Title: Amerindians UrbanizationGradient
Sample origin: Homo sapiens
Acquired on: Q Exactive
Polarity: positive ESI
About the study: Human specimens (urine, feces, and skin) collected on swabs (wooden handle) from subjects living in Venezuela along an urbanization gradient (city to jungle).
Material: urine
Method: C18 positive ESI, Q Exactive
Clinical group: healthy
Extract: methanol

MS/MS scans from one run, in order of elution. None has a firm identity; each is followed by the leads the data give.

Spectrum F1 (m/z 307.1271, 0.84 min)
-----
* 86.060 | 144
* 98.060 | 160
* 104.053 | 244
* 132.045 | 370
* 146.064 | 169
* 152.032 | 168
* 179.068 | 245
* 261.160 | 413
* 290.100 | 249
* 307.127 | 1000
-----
Likely formula C13H20N2O5 ([M+Na]+, ion C13H20N2NaO5+). Class: Carboxylic acids and derivatives. A better scan would help confirm this. (p = 0.83).
Peak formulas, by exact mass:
  86.060 = C4H8NO+
  98.060 = C5H8NO+
  132.045 = C8H6NO+ (C5H14NNaO4 lost)
  152.032 = C5H7NNaO3+ (C8H13NO2 lost)
  179.068 = C8H12NaO3+ (C5H8N2O2 lost)
  290.100 = C13H17NNaO5+ (NH3 lost)
  307.127 = C13H20N2NaO5+ (precursor)

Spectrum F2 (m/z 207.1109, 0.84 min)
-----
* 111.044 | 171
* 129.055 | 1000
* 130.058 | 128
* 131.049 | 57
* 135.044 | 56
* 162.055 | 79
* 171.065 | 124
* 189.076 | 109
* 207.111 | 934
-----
Ion formula probably C9H16N2NaO2+. Another ion of the same compound would help confirm this. (p = 0.73).
Peak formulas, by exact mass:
  111.044 = C6H7O2+ (C3H9N2Na lost)
  207.111 = C9H16N2NaO2+ (precursor)

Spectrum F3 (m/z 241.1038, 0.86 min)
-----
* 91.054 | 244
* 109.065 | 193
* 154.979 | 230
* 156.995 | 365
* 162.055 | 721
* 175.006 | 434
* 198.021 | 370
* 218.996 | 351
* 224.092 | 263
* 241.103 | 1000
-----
By mass alone: 91.054 C7H7+.

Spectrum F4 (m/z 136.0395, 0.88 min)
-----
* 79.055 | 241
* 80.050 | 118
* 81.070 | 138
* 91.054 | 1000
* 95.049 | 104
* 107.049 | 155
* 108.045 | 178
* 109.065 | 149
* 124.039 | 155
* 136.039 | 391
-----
Ion formula C7H6NO2+; adduct and structure open. Some main peaks are unassigned, so the spectrum may be mixed.

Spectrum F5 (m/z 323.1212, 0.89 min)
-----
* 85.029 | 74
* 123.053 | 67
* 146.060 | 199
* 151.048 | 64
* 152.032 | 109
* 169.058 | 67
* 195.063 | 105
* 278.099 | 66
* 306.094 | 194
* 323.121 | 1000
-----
Likely formula C13H20N2O6 ([M+Na]+, ion C13H20N2NaO6+). Class: Carboxylic acids and derivatives. A better scan would help confirm this. (p = 0.88).
Peak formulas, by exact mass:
  85.029 = C4H5O2+
  123.053 = C4H8N2NaO+
  146.060 = C9H8NO+ (C4H12NNaO5 lost)
  151.048 = C5H8N2NaO2+ (C8H12O4 lost)
  152.032 = C5H7NNaO3+ (C8H13NO3 lost)
  169.058 = C5H10N2NaO3+ (C8H10O3 lost)
  195.063 = C8H12NaO4+ (C5H8N2O2 lost)
  278.099 = C12H17NNaO5+ (CH3NO lost)
  306.094 = C13H17NNaO6+ (NH3 lost)
  323.121 = C13H20N2NaO6+ (precursor)

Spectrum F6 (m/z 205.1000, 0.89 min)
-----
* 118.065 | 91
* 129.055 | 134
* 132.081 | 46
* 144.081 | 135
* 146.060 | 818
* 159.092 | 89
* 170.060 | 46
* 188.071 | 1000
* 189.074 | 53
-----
No annotation.

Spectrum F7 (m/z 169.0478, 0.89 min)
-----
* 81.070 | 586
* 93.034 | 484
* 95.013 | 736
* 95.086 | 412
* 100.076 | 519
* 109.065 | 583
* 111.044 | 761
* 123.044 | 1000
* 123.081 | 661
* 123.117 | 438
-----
By mass alone: 123.044 C7H7O2+, 111.044 C6H7O2+, 109.065 C7H9O+, 95.013 C5H3O2+, 93.034 C6H5O+, 81.070 C6H9+.

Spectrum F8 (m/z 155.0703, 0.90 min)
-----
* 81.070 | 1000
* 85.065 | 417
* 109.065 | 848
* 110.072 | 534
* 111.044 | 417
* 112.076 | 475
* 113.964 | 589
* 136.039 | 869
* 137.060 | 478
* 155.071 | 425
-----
Neutral losses: H2O to 137.060, CH2O2 to 109.065, C2H2O3 to 81.070. By mass alone: 111.044 C6H7O2+, 109.065 C7H9O+, 85.065 C5H9O+, 81.070 C6H9+.

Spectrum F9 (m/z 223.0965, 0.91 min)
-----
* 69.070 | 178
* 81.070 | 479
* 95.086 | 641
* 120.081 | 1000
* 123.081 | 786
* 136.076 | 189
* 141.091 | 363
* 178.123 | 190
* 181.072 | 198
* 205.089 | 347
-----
By mass alone: 141.091 C8H13O2+, 123.081 C8H11O+, 120.081 C8H10N+, 95.086 C7H11+, 81.070 C6H9+, 69.070 C5H9+.

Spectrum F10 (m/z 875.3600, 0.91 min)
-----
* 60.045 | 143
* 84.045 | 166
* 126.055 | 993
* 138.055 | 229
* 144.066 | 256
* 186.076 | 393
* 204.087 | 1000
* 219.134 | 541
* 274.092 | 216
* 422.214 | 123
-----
Ion formula probably C34H59N4O22+. (p = 0.68).
Peak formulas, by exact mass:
  60.045 = C2H6NO+
  84.045 = C4H6NO+
  126.055 = C6H8NO2+
  138.055 = C7H8NO2+
  144.066 = C6H10NO3+
  186.076 = C8H12NO4+
  204.087 = C8H14NO5+
  219.134 = C9H19N2O4+
  274.092 = C11H16NO7+

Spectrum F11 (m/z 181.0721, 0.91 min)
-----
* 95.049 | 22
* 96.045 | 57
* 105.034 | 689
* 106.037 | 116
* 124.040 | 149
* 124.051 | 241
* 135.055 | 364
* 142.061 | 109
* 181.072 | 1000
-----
Ion formula C7H9N4O2+; adduct and structure open.

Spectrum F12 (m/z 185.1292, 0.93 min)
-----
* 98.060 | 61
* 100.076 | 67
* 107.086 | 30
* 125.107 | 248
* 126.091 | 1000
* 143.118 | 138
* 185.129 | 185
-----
Tentatively N-[3-(2-oxopyrrolidin-1-yl)propyl]acetamide, CC(=O)NCCCN1CCCC1=O or a related isomer (C9H16N2O2, [M+H]+). Class: Pyrrolidines. (p = 0.52).
Peak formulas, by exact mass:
  98.060 = C5H8NO+ (C4H9NO lost)
  100.076 = C5H10NO+ (C4H7NO lost)
  125.107 = C7H13N2+ (C2H4O2 lost)
  126.091 = C7H12NO+ (C2H5NO lost)
  143.118 = C7H15N2O+ (C2H2O lost)
  185.129 = C9H17N2O2+ (precursor)
Ranked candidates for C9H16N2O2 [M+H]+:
  N-[3-(2-oxopyrrolidin-1-yl)propyl]acetamide, CC(=O)NCCCN1CCCC1=O, p=44%
  something else, p=56%

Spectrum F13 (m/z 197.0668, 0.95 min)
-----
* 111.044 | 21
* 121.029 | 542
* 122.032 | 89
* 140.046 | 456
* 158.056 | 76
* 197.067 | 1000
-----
Ion formula C7H9N4O3+; adduct and structure open.

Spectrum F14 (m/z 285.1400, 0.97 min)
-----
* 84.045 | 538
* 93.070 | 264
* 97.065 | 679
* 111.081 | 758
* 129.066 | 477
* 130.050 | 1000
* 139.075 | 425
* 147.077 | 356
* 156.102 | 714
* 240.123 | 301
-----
By mass alone: 156.102 C8H14NO2+, 147.077 C5H11N2O3+, 129.066 C5H9N2O2+, 93.070 C7H9+, 84.045 C4H6NO+.

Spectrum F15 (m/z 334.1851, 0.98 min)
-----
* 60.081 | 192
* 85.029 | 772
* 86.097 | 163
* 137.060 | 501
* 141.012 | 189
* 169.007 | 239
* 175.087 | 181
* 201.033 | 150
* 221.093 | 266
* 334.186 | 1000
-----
Probably CAR 8:1;O3, C15H27NO7, as [M+H]+. (p = 0.86).
Peak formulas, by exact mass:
  60.081 = C3H10N+
  85.029 = C4H5O2+
  86.097 = C5H12N+
  137.060 = C8H9O2+ (C7H19NO5 lost)
  334.186 = C15H28NO7+ (precursor)
